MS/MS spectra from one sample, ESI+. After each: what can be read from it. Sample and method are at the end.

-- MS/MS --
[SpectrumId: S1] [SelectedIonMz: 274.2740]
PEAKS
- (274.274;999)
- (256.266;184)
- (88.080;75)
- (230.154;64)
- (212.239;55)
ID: Composition C16H36NO2+; not identified further. Eluted at 9.7 min.

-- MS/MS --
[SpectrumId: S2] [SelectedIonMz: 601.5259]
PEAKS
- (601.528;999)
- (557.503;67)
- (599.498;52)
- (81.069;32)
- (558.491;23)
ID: Best ion formula, uncertain: C36H70N2NaO3+. This ion alone may not settle the call. Eluted at 10.5 min.

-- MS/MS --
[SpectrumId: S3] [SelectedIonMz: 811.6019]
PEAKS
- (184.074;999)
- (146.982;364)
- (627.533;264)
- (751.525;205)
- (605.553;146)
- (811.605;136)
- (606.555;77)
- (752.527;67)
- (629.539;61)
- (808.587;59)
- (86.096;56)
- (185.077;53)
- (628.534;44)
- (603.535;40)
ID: Probably PC 38:4, C46H84NO8P, as [M+H]+. What was isolated is the M+1 isotope of that ion. Eluted at 8.7 min.

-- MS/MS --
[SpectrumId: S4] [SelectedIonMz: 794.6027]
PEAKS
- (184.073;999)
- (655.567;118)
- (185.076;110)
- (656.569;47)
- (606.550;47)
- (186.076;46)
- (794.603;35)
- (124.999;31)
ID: Probably PC O-38:5, C46H84NO7P, as [M+H]+. Eluted at 9.9 min.
Assigned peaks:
- m/z 794.603 C46H85NO7P+ (precursor)
- m/z 655.567 C43H75O4+
- m/z 184.073 C5H15NO4P+

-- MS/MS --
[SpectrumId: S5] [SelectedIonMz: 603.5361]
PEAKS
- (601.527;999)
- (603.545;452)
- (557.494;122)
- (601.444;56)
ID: Best ion formula, uncertain: C39H71O4+. Some main peaks are unassigned, so the spectrum may be mixed. Eluted at 10.5 min.

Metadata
Acquired on: maXis
Sample metadata: blank injection
Material: food
Extract: ethanol
Method: C18 RP-UPLC, Bruker maXis Impact QTOF
Data set: ONR - Human Diet - QTOF
Tags: food
MassIVE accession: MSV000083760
